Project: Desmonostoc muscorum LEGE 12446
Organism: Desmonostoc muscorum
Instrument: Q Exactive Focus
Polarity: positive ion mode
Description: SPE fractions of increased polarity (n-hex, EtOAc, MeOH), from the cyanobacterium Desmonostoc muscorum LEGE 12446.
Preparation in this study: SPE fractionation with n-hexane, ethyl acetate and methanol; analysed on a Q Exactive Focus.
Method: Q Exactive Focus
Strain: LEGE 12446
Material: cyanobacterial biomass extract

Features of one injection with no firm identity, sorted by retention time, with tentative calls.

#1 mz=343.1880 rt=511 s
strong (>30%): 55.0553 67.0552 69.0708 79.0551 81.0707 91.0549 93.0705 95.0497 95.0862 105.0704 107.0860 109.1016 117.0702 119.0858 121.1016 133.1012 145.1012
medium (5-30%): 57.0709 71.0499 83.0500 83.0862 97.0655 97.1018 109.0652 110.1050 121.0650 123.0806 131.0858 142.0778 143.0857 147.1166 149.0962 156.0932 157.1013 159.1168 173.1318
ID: Likely formula C19H28O4 ([M+Na]+, ion C19H28NaO4+). This ion alone may not settle the call. Confidence 0.76.

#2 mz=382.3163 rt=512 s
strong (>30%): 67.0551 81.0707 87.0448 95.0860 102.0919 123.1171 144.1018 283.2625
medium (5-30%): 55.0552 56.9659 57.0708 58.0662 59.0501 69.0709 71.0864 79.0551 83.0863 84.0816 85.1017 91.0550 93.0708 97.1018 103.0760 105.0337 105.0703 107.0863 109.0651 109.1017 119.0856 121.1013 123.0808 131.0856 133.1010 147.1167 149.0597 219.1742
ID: Small ions: 123.1171 C9H15+, 103.0760 C5H11O2+, 102.0919 C5H12NO+, 95.0860 C7H11+, 87.0448 C4H7O2+, 84.0816 C5H10N+, 81.0707 C6H9+, 67.0551 C5H7+. Often a marker: 84.0816 (lysine or pipecolate immonium); isomers are possible.

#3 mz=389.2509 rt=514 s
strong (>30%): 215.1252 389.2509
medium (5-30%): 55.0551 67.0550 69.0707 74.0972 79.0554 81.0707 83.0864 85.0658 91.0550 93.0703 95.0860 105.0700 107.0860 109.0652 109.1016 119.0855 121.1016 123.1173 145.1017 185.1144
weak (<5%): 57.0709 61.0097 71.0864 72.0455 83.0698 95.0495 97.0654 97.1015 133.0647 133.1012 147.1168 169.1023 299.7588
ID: Small ions: 109.1016 C8H13+, 107.0860 C8H11+, 95.0860 C7H11+, 91.0550 C7H7+, 81.0707 C6H9+, 74.0972 C4H12N+, 69.0707 C5H9+, 67.0550 C5H7+. Often a marker: 91.0550 (benzyl or tropylium); isomers are possible.
